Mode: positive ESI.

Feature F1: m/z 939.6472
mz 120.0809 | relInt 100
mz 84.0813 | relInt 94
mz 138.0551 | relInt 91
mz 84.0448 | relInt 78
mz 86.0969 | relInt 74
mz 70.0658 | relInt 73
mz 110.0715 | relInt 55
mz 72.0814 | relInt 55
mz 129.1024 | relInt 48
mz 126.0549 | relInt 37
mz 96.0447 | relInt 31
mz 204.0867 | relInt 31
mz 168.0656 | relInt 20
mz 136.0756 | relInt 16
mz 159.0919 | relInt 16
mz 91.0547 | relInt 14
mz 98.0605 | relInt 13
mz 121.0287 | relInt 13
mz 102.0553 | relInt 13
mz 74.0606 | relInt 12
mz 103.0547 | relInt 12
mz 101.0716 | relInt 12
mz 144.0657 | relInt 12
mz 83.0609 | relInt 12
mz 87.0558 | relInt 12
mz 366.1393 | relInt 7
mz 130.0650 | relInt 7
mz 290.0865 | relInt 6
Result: By mass alone: 159.0919 C10H11N2+, 144.0657 C6H10NO3+, 130.0650 C9H8N+, 120.0809 C8H10N+, 110.0715 C5H8N3+, 103.0547 C8H7+, 102.0553 C4H8NO2+, 101.0716 C4H9N2O+, 98.0605 C5H8NO+, 96.0447 C5H6NO+, 91.0547 C7H7+, 87.0558 C3H7N2O+, 86.0969 C5H12N+, 84.0813 C5H10N+, 84.0448 C4H6NO+, 83.0609 C4H7N2+, 74.0606 C3H8NO+, 72.0814 C4H10N+, 70.0658 C4H8N+. Commonly read as 159.0919 (tryptophan immonium), 120.0809 (phenylalanine immonium), 110.0715 (histidine immonium), though other structures fit. No confident formula. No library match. RT = 5.2 min

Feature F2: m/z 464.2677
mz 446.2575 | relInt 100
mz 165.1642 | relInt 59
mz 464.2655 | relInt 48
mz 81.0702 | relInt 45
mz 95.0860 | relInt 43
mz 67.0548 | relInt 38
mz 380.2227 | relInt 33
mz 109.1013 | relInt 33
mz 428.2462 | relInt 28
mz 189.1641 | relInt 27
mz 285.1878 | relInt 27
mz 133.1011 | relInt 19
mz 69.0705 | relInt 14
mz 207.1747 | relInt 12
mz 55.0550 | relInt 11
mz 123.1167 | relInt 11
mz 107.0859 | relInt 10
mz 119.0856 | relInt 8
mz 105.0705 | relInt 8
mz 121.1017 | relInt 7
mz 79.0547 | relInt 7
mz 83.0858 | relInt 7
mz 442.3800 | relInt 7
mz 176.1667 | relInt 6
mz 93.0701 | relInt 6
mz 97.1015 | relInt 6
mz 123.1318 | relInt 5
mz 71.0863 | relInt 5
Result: Losses from the precursor: H2O to 446.2575, 2 H2O to 428.2462. By mass alone: 165.1642 C12H21+, 133.1011 C10H13+, 123.1167 C9H15+, 121.1017 C9H13+, 119.0856 C9H11+, 109.1013 C8H13+, 107.0859 C8H11+, 105.0705 C8H9+, 97.1015 C7H13+, 95.0860 C7H11+, 93.0701 C7H9+, 83.0858 C6H11+, 81.0702 C6H9+, 79.0547 C6H7+, 69.0705 C5H9+, 67.0548 C5H7+, 55.0550 C4H7+. Ranked ion formulas (unconfirmed): C22H42NO7S+ (score 0.45, explains 100%). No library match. RT = 5.2 min

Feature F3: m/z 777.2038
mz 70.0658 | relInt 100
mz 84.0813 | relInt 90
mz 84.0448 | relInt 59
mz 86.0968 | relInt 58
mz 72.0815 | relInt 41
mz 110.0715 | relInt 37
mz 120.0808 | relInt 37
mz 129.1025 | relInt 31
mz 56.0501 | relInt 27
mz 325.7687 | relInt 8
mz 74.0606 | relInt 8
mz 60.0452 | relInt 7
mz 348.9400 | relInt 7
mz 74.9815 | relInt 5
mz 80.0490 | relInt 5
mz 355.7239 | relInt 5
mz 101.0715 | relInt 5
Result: By mass alone: 129.1025 C6H13N2O+, 120.0808 C8H10N+, 110.0715 C5H8N3+, 86.0968 C5H12N+, 84.0813 C5H10N+, 84.0448 C4H6NO+, 80.0490 C5H6N+, 74.0606 C3H8NO+, 72.0815 C4H10N+, 70.0658 C4H8N+, 60.0452 C2H6NO+, 56.0501 C3H6N+. Commonly read as 120.0808 (phenylalanine immonium), 110.0715 (histidine immonium), 86.0968 (leucine or isoleucine immonium), though other structures fit. No confident formula. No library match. RT = 5.3 min

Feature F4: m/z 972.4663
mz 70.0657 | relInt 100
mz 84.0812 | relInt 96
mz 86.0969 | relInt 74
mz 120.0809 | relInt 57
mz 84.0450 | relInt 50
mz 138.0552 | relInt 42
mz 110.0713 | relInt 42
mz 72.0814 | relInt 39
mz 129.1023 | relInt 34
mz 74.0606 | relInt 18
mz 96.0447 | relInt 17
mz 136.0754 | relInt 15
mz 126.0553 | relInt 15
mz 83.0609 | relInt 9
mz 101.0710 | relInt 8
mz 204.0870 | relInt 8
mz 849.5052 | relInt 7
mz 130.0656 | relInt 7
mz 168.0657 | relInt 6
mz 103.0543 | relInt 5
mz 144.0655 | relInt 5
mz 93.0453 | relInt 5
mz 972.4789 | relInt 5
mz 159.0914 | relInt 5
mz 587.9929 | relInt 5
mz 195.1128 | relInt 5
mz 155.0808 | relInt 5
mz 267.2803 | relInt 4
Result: By mass alone: 144.0655 C6H10NO3+, 130.0656 C9H8N+, 126.0553 C6H8NO2+, 120.0809 C8H10N+, 110.0713 C5H8N3+, 103.0543 C8H7+, 101.0710 C4H9N2O+, 96.0447 C5H6NO+, 93.0453 C5H5N2+, 86.0969 C5H12N+, 84.0812 C5H10N+, 84.0450 C4H6NO+, 83.0609 C4H7N2+, 74.0606 C3H8NO+, 72.0814 C4H10N+, 70.0657 C4H8N+. Commonly read as 120.0809 (phenylalanine immonium), 110.0713 (histidine immonium), 86.0969 (leucine or isoleucine immonium), though other structures fit. No confident formula. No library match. RT = 5.4 min

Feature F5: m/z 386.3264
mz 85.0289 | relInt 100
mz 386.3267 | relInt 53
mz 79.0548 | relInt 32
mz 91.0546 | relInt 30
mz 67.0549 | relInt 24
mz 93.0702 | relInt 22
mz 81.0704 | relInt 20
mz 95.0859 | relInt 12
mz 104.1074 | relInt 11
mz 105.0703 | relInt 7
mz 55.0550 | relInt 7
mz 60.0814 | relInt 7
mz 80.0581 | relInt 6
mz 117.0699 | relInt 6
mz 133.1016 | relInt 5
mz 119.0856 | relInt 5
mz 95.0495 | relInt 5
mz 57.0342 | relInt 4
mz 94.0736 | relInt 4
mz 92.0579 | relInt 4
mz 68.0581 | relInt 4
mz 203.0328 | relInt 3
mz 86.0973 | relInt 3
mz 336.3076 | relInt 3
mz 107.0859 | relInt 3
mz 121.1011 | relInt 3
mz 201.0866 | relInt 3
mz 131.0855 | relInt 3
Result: Tentative composition C22H44NO4+. RT = 6.4 min.
Annotated peaks: 386.3267 C22H44NO4+ (precursor) | 133.1016 C10H13+ | 119.0856 C9H11+ | 117.0699 C9H9+ | 105.0703 C8H9+ | 104.1074 C5H14NO+ | 95.0859 C7H11+ | 95.0495 C6H7O+ | 93.0702 C7H9+ | 91.0546 C7H7+ | 85.0289 C4H5O2+ | 81.0704 C6H9+ | 79.0548 C6H7+ | 67.0549 C5H7+ | 60.0814 C3H10N+ | 57.0342 C3H5O+ | 55.0550 C4H7+

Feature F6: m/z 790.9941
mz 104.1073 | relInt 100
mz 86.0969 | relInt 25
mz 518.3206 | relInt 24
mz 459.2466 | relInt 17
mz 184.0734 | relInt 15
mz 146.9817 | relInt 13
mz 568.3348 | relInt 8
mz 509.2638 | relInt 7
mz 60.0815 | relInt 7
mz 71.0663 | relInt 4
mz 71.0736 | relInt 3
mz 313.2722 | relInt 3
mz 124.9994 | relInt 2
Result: By mass alone: 104.1073 C5H14NO+, 86.0969 C5H12N+, 60.0815 C3H10N+. Commonly read as 104.1073 (choline), though other structures fit. No confident formula. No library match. RT = 6.6 min

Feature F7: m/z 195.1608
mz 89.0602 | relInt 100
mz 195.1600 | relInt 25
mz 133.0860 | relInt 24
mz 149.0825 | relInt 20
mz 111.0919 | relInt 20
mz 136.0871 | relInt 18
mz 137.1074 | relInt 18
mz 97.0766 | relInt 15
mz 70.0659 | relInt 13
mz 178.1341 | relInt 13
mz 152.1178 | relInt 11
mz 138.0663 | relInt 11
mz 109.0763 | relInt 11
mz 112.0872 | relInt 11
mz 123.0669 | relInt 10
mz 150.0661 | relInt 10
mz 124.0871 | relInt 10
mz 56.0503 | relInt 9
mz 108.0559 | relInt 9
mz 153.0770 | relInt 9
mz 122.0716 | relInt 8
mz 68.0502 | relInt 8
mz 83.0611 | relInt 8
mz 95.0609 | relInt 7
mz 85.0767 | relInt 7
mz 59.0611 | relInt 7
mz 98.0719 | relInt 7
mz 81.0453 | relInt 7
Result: Tentative composition C10H19N4+. A better scan would help confirm this. RT = 11.3 min

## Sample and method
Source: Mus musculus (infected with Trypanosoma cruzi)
MS platform: Q Exactive
Preparation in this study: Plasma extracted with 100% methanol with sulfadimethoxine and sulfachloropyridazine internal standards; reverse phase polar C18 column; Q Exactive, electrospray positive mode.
Health: acute Chagas disease
Method: polar C18, positive mode, Q Exactive
Extract: methanol (100%)
Latitude and longitude as deposited: 35.19 N, 97.44 W
Material: blood plasma
Treatment: vehicle
Study: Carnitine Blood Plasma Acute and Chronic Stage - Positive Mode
